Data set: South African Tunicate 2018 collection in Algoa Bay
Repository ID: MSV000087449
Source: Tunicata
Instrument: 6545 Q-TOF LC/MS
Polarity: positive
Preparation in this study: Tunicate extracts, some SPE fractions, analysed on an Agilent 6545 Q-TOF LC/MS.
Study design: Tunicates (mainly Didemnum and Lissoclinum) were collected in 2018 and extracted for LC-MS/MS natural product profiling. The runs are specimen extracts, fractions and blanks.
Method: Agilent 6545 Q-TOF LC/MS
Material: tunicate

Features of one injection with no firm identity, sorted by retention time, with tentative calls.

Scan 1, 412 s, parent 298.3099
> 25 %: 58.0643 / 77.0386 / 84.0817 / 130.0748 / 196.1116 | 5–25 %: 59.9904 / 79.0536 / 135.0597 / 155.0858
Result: Ion formula probably C19H40NO+.
Peak formulas, by exact mass: 58.0643 = C3H8N+ | 79.0536 = C6H7+ | 84.0817 = C5H10N+

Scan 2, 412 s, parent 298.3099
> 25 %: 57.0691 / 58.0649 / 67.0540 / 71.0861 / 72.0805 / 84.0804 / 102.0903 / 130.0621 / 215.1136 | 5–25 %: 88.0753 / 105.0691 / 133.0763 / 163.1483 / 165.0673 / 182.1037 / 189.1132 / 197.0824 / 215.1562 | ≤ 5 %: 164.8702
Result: Ion formula probably C19H40NO+.
Peak formulas, by exact mass: 57.0691 = C4H9+ | 58.0649 = C3H8N+ | 67.0540 = C5H7+ | 71.0861 = C5H11+ | 72.0805 = C4H10N+ | 84.0804 = C5H10N+ | 88.0753 = C4H10NO+ | 102.0903 = C5H12NO+ | 163.1483 = C12H19+

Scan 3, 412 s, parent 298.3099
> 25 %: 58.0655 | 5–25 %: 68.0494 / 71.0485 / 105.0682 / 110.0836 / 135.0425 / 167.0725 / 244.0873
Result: C19H40NO+; most likely C19H39NO as [M+H]+. No structure assigned.
Peak formulas, by exact mass: 58.0655 = C3H8N+ | 68.0494 = C4H6N+ | 71.0485 = C4H7O+
Chance of each structure for C19H39NO [M+H]+: Tridemorph, CCCCCCCCCCCCCN1CC(C)OC(C)C1 (13%) | something else (87%)

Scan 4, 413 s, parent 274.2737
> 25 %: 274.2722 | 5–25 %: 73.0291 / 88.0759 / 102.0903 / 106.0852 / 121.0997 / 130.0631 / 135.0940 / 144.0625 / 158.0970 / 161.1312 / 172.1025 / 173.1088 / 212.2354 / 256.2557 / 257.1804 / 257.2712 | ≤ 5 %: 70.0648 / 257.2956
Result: Ion formula probably C16H36NO2+.

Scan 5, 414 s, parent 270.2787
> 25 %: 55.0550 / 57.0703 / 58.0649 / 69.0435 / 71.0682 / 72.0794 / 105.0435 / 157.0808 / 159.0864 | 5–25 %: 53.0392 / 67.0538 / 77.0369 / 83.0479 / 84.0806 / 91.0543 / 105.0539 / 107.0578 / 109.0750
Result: Ion formula probably C17H36NO+.

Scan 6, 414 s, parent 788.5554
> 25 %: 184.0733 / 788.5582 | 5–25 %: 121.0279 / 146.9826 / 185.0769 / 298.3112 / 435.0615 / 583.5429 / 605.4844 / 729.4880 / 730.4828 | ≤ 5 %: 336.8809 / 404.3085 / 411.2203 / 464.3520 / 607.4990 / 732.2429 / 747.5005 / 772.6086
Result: Ion formula probably C44H80NNaO7P+. Class: Glycerophospholipids. This scan alone may not settle the call.
Peak formulas, by exact mass: 121.0279 = C7H5O2+ | 146.9826 = C2H5NaO4P+ | 298.3112 = C19H40NO+ | 788.5582 = C44H80NNaO7P+ precursor

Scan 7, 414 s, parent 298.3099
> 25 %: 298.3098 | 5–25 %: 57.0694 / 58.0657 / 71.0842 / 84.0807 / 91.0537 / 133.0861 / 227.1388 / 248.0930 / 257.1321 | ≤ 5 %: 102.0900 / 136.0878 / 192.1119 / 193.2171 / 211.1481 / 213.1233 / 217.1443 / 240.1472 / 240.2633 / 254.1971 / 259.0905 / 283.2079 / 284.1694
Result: C19H40NO+; most likely C19H39NO as [M+H]+. No structure assigned.

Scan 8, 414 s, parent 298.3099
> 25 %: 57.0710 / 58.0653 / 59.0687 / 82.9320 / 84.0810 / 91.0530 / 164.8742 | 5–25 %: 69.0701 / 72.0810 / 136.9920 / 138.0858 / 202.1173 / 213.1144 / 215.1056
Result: The ion is C19H40NO+. This scan alone may not settle the call.

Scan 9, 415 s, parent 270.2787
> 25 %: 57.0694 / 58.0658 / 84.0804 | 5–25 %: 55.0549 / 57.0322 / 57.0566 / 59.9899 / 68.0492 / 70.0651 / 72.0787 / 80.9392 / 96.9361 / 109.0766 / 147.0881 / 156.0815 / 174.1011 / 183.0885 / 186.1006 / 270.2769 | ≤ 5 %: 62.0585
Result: C17H36NO+; most likely C17H35NO as [M+H]+. No structure assigned. This scan alone may not settle the call.
Peak formulas, by exact mass: 55.0549 = C4H7+ | 57.0694 = C4H9+ | 58.0658 = C3H8N+ | 68.0492 = C4H6N+ | 70.0651 = C4H8N+ | 84.0804 = C5H10N+ | 270.2769 = C17H36NO+ precursor

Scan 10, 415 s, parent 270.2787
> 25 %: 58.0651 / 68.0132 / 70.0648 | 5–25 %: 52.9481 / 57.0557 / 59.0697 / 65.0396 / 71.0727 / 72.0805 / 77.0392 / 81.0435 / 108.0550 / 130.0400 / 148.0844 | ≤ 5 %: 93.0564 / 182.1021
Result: C17H36NO+; most likely C17H36NO as [M]+. No structure assigned. This scan alone may not settle the call.
Peak formulas, by exact mass: 58.0651 = C3H8N+ | 70.0648 = C4H8N+ | 72.0805 = C4H10N+
Chance of each structure for C17H36NO [M]+: dodecyl-[(E)-3-hydroxyprop-1-enyl]-dimethylazanium, CCCCCCCCCCCC[N+](C)(C)C=CCO (24%) | dodecyl-dimethyl-(oxiran-2-ylmethyl)azanium, CCCCCCCCCCCC[N+](C)(C)CC1CO1 (9%) | dodecyl-dimethyl-(2-oxopropyl)azanium, CCCCCCCCCCCC[N+](C)(C)CC(C)=O (3%) | something else (64%)

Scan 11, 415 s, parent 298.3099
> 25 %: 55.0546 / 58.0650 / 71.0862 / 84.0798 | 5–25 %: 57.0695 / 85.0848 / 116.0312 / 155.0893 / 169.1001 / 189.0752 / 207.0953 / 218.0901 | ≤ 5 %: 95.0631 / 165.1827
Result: C19H40NO+; most likely C19H39NO as [M+H]+. No structure assigned. This scan alone may not settle the call.
Peak formulas, by exact mass: 55.0546 = C4H7+ | 57.0695 = C4H9+ | 58.0650 = C3H8N+ | 71.0862 = C5H11+ | 84.0798 = C5H10N+
Chance of each structure for C19H39NO [M+H]+: Tridemorph, CCCCCCCCCCCCCN1CC(C)OC(C)C1 (11%) | something else (89%)

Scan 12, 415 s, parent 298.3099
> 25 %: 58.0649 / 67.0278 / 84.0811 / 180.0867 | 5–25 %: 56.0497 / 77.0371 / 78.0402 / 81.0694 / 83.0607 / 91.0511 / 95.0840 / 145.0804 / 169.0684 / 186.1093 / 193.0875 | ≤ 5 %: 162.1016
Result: Ion formula probably C19H40NO+. Some main peaks are unassigned, so the spectrum may be mixed.

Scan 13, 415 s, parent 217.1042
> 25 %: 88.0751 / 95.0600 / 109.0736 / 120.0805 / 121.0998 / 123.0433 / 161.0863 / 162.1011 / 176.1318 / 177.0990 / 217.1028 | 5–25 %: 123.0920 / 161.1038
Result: By mass alone: 120.0805 C8H10N+, 95.0600 C5H7N2+, 88.0751 C4H10NO+. No formula scored well. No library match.

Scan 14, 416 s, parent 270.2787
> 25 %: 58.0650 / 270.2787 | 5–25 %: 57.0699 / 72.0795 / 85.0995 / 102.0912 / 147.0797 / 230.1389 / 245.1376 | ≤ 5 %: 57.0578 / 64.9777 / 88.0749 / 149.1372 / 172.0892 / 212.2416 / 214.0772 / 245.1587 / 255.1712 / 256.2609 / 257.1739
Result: Ion formula probably C17H36NO+.
Peak formulas, by exact mass: 57.0699 = C4H9+ | 58.0650 = C3H8N+ | 88.0749 = C4H10NO+ | 102.0912 = C5H12NO+ | 270.2787 = C17H36NO+ precursor

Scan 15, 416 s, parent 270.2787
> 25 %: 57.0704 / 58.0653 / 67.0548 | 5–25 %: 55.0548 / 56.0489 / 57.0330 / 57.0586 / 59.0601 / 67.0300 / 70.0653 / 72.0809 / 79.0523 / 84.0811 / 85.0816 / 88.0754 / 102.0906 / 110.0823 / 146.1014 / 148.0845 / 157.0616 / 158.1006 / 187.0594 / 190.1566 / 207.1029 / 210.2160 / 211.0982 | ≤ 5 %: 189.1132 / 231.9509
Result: C17H36NO+; most likely C17H35NO as [M+H]+. No structure assigned.
Peak formulas, by exact mass: 55.0548 = C4H7+ | 56.0489 = C3H6N+ | 57.0330 = C3H5O+ | 57.0704 = C4H9+ | 58.0653 = C3H8N+ | 67.0548 = C5H7+ | 70.0653 = C4H8N+ | 72.0809 = C4H10N+ | 84.0811 = C5H10N+ | 88.0754 = C4H10NO+ | 102.0906 = C5H12NO+

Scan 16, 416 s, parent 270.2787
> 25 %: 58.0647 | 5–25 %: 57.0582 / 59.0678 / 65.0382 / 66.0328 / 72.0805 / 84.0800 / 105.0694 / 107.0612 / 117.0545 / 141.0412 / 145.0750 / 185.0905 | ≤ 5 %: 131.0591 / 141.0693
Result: Ion formula probably C17H36NO+.
Peak formulas, by exact mass: 58.0647 = C3H8N+ | 65.0382 = C5H5+ | 72.0805 = C4H10N+ | 84.0800 = C5H10N+

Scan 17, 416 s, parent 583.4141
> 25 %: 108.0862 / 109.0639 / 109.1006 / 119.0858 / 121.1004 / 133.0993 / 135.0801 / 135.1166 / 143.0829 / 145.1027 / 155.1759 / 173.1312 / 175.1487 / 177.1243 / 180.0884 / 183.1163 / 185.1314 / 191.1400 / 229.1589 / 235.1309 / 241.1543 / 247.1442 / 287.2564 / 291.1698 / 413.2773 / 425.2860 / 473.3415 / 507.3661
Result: Ion formula probably C40H55O3+.

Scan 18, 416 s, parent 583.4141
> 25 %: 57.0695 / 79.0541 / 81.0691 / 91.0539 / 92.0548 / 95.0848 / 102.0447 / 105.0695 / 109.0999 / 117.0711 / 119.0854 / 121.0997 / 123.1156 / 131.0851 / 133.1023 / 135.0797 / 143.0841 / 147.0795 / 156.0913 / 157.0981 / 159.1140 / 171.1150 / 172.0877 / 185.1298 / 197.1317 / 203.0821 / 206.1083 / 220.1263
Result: By mass alone: 131.0851 C10H11+, 119.0854 C9H11+, 105.0695 C8H9+, 95.0848 C7H11+, 91.0539 C7H7+, 81.0691 C6H9+, 79.0541 C6H7+, 57.0695 C4H9+. No formula scored well. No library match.

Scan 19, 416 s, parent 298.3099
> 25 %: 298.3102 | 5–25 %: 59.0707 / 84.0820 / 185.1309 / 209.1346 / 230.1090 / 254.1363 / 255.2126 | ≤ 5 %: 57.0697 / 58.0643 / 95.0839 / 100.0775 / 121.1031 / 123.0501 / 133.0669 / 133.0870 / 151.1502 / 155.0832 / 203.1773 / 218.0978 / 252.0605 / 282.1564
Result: Ion formula probably C19H40NO+.
